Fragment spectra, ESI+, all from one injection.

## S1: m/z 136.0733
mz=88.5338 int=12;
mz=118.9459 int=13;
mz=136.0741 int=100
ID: Ion formula probably C6H11NNaO+. This scan alone may not settle the call. Retention 1.5 min.

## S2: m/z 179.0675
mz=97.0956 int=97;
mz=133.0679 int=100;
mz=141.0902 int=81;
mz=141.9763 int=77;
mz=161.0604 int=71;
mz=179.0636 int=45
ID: Ion formula probably C8H12NaO3+. This ion alone may not settle the call. Some main peaks are unassigned, so the spectrum may be mixed. Retention 1.6 min.

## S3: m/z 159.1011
mz=97.0643 int=59 <C6H9O+ (C2H6O2 lost)>;
mz=98.0617 int=18;
mz=99.0820 int=16 <C6H11O+ (C2H4O2 lost)>;
mz=113.0816 int=10;
mz=113.1154 int=24;
mz=114.0918 int=16;
mz=114.1280 int=12;
mz=123.0754 int=31;
mz=130.9654 int=5;
mz=141.0910 int=100 <C8H13O2+ (H2O lost)>;
mz=142.0977 int=18;
mz=159.1011 int=31 <C8H15O3+ precursor>
ID: Ion C8H15O3+, likely [M+H]+ of C8H14O3; structure open. This scan alone may not settle the call. (p = 0.82). Retention 1.6 min.

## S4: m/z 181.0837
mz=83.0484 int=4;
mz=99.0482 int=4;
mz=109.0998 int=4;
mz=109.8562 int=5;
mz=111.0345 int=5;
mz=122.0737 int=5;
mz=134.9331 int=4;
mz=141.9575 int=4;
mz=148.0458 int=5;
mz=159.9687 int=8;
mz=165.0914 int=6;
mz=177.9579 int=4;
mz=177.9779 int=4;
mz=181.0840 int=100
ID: Reads as inorganic or metal-containing ion. This scan alone may not settle the call. (p = 0.78). Retention 1.7 min.

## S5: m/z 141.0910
mz=94.0586 int=11;
mz=97.0650 int=51 <C6H9O+ (C2H4O lost)>;
mz=99.0799 int=10 <C6H11O+ (C2H2O lost)>;
mz=100.0835 int=13;
mz=106.9410 int=10;
mz=113.0645 int=15;
mz=113.0970 int=15 <C7H13O+ (CO lost)>;
mz=123.0827 int=14;
mz=141.0900 int=100 <C8H13O2+ precursor>
ID: Ion C8H13O2+, likely [M+H]+ of C8H12O2; structure open. (p = 0.83). Retention 1.7 min.

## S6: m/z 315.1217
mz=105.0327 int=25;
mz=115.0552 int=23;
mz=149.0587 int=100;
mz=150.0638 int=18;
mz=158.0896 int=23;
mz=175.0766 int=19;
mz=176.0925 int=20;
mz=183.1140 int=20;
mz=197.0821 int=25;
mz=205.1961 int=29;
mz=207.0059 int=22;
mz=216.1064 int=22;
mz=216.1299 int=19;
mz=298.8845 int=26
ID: Tentatively Diethylene glycol dibenzoate, O=C(OCCOCCOC(=O)c1ccccc1)c1ccccc1 (C18H18O5, [M+H]+). Some main peaks are unassigned, so the spectrum may be mixed. Retention 1.7 min.

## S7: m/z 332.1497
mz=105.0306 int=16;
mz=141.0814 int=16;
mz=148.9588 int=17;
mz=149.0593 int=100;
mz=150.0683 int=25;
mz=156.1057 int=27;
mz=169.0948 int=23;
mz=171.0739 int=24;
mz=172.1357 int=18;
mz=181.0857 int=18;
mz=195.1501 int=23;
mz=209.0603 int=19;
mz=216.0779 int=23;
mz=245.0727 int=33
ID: Ion formula probably C18H22NO5+. This scan alone may not settle the call. Some main peaks are unassigned, so the spectrum may be mixed. Retention 1.7 min.

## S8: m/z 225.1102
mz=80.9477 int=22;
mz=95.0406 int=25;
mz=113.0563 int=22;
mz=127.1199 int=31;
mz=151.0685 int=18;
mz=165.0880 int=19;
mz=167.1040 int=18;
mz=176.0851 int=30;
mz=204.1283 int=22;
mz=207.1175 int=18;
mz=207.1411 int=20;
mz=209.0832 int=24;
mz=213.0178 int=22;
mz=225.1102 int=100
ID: Ion formula probably C12H17O4+. Possibly formed in the source. Some main peaks are unassigned, so the spectrum may be mixed. Retention 1.8 min.

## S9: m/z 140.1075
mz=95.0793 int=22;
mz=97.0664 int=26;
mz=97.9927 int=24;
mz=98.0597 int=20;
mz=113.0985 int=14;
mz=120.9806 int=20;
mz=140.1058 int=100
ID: Ion formula probably C8H14NO+. This scan alone may not settle the call. Retention 1.8 min.

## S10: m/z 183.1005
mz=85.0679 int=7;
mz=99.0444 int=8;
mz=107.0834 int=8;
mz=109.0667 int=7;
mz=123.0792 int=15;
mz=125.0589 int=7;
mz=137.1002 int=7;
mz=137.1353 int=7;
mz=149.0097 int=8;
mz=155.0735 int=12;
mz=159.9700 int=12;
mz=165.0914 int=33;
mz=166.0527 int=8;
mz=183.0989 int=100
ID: Ion formula probably C6H11N6O+. Retention 1.8 min.

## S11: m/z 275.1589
mz=77.9971 int=13 <C4NO+>;
mz=111.0791 int=45 <C7H11O+>;
mz=121.0660 int=14 <C8H9O+>;
mz=129.0663 int=40 <C5H9N2O2+>;
mz=130.0495 int=32 <C5H8NO3+>;
mz=131.0548 int=12;
mz=147.0769 int=30 <C5H11N2O3+>;
mz=211.1382 int=19;
mz=218.0784 int=16;
mz=240.1240 int=27 <C12H18NO4+ (H2O + NH3 lost)>;
mz=257.1483 int=100 <C12H21N2O4+ (H2O lost)>;
mz=258.1496 int=16;
mz=259.1289 int=13 <C11H19N2O5+ (CH4 lost)>;
mz=275.1581 int=29 <C12H23N2O5+ precursor>
ID: Ion formula probably C12H23N2O5+. This ion alone may not settle the call. (p = 0.81). Retention 1.9 min.

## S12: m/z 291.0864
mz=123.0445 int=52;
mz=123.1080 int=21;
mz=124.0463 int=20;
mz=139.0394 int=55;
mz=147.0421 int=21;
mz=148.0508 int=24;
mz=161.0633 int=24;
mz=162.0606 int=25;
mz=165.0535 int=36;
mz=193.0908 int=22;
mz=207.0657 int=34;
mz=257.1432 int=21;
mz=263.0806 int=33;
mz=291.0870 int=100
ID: [M+H]+ of C15H14O6; a weak lead is epicatechin, Oc1cc(O)c2c(c1)OC(c1ccc(O)c(O)c1)C(O)C2 or something close to it. Some main peaks are unassigned, so the spectrum may be mixed. Retention 1.9 min.

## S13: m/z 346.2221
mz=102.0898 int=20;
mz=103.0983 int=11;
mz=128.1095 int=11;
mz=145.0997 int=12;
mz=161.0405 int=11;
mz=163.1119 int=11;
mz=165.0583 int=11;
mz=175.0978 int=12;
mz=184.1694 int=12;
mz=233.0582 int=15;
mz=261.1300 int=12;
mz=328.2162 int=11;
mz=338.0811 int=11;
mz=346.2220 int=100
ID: Mass differences fit C6H10O5 to 184.1694. Low-mass fragments fit 103.0983 C3H11N4+. Formula: undetermined. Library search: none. Retention 1.9 min.

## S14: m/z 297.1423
mz=99.0819 int=11 <C6H11O+>;
mz=109.0687 int=13;
mz=114.0897 int=9 <C6H12NO+>;
mz=123.0505 int=11;
mz=125.1002 int=13;
mz=151.0459 int=11;
mz=155.1067 int=10 <C9H15O2+>;
mz=170.0955 int=13;
mz=183.0988 int=23;
mz=195.0467 int=10;
mz=221.1240 int=10 <C10H18N2NaO2+ (C2H4O3 lost)>;
mz=279.1305 int=16 <C12H20N2NaO4+ (H2O lost)>;
mz=280.1162 int=18 <C12H19NNaO5+ (NH3 lost)>;
mz=297.1417 int=100 <C12H22N2NaO5+ precursor>
ID: Ion formula probably C12H22N2NaO5+. This scan alone may not settle the call. (p = 0.82). Retention 1.9 min.

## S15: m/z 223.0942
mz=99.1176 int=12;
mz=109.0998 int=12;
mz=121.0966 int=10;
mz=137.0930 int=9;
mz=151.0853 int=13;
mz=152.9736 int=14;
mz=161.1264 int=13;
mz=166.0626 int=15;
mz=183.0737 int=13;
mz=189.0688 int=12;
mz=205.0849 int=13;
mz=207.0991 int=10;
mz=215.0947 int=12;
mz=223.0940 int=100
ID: Ion formula C10H16NaO4+; adduct and structure open. This scan alone may not settle the call. Retention 1.9 min.

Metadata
Organism listed for the study: Homo sapiens
MS platform: maXis
Study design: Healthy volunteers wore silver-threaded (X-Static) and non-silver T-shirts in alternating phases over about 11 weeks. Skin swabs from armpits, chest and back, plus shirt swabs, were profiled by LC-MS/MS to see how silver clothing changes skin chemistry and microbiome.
Sample metadata: method: reverse phase C18, positive ESI, Maxis Impact II; time: Week 11; material: shirt swab
Study: Lululemon clothes study
